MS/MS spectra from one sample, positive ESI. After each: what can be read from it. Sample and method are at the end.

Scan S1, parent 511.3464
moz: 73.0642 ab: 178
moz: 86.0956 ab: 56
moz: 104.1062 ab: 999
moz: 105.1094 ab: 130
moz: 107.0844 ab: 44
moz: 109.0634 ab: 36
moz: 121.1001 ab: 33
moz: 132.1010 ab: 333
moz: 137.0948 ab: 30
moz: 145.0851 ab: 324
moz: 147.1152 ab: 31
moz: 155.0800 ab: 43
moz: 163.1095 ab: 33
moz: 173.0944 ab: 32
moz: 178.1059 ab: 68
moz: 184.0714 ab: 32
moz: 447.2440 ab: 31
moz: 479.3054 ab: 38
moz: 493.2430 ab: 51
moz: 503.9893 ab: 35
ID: Composition C25H51O10+; not identified further. This scan alone may not settle the call. RT = 8.4 min

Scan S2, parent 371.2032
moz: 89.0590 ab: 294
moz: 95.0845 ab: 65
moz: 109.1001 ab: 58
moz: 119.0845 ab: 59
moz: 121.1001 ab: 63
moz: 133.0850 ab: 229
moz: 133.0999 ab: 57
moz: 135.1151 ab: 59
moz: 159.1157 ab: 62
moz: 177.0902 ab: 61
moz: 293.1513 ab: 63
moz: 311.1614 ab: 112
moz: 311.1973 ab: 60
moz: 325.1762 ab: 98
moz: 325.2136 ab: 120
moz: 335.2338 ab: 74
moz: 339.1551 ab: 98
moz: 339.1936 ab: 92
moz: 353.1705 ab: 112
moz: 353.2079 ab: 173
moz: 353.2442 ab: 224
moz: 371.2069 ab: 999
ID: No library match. Formula: undetermined. Fragments with one fitting formula: 159.1157 C12H15+, 133.0999 C10H13+, 133.0850 C6H13O3+, 121.1001 C9H13+, 119.0845 C9H11+, 109.1001 C8H13+, 95.0845 C7H11+, 89.0590 C4H9O2+. Possible markers: 133.0850 (polyethylene glycol unit), 89.0590 (polyethylene glycol unit). RT = 8.4 min

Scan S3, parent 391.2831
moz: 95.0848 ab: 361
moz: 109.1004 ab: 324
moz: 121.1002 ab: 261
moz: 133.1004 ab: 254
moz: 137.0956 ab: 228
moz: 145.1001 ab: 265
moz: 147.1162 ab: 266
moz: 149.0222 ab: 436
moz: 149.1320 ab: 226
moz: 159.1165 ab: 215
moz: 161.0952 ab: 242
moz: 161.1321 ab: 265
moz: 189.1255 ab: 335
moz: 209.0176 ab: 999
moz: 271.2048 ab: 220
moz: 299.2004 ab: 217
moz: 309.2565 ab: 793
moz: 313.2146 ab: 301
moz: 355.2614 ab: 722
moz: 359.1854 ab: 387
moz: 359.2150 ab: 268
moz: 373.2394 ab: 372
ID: C24H39O4+; most likely C24H38O4 as [M+H]+. No structure assigned. RT = 8.4 min.
Annotated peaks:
  355.2614 = C24H35O2+
  313.2146 = C21H29O2+
  309.2565 = C23H33+
  271.2048 = C19H27O+
  189.1255 = C13H17O+
  161.1321 = C12H17+
  161.0952 = C11H13O+
  159.1165 = C12H15+
  149.1320 = C11H17+
  149.0222 = C8H5O3+
  147.1162 = C11H15+
  145.1001 = C11H13+
  137.0956 = C9H13O+
  133.1004 = C10H13+
  121.1002 = C9H13+
  109.1004 = C8H13+
  95.0848 = C7H11+

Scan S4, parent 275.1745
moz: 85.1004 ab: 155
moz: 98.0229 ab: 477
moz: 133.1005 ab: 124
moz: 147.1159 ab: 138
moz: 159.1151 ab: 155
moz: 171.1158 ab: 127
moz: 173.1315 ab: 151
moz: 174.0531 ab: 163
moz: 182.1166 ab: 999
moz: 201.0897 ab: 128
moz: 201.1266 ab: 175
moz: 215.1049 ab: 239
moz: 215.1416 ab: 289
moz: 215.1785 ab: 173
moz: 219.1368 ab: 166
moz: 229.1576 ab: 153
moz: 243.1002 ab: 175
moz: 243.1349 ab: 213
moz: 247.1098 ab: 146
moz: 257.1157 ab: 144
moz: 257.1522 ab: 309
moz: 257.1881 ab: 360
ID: C16H23N2O2+; most likely C16H22N2O2 as [M+H]+. No structure assigned. This scan alone may not settle the call. RT = 8.5 min.
Annotated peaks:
  219.1368 = C14H19O2+
  215.1416 = C15H19O+
  215.1049 = C14H15O2+
  201.1266 = C14H17O+
  201.0897 = C13H13O2+
  182.1166 = C10H16NO2+
  174.0531 = C10H8NO2+
  173.1315 = C13H17+
  171.1158 = C13H15+
  159.1151 = C12H15+
  147.1159 = C11H15+
  133.1005 = C10H13+
  98.0229 = C4H4NO2+
  85.1004 = C6H13+

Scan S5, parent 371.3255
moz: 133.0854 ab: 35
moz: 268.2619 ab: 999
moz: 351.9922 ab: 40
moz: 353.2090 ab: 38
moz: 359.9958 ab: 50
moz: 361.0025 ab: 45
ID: Best ion formula, uncertain: C21H43N2O3+. RT = 8.5 min.
Annotated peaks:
  268.2619 = C17H34NO+

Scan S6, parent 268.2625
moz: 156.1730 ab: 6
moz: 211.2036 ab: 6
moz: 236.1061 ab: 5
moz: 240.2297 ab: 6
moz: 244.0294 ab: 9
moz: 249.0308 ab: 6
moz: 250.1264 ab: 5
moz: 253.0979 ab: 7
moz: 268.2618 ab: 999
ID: Composition C17H34NO+; not identified further. This scan alone may not settle the call. RT = 8.6 min

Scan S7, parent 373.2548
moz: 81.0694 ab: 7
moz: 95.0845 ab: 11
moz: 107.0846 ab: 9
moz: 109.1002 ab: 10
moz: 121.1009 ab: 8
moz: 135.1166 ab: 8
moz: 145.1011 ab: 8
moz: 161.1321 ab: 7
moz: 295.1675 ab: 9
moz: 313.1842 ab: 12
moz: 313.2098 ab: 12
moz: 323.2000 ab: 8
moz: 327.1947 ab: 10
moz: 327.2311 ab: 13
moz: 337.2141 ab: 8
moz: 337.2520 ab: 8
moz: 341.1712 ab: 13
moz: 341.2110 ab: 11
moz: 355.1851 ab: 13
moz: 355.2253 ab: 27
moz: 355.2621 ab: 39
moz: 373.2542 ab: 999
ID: Composition C18H38NaO6+; not identified further. Another ion of the same compound would help confirm this. RT = 8.6 min

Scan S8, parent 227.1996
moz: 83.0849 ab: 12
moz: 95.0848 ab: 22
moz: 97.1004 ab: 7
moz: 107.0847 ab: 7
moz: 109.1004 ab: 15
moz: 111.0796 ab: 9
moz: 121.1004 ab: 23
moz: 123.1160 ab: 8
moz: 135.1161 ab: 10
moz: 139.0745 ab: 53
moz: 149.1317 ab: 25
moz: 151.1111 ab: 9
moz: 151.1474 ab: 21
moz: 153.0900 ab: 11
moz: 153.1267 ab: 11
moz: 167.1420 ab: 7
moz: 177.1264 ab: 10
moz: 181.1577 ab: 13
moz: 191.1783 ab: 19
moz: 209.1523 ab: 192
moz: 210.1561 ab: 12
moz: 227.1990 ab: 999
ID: C14H27O2+; most likely C14H26O2 as [M+H]+. No structure assigned. RT = 8.6 min

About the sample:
Source given for the study: environmental samples
Instrument: LTQ Orbitrap Elite
Study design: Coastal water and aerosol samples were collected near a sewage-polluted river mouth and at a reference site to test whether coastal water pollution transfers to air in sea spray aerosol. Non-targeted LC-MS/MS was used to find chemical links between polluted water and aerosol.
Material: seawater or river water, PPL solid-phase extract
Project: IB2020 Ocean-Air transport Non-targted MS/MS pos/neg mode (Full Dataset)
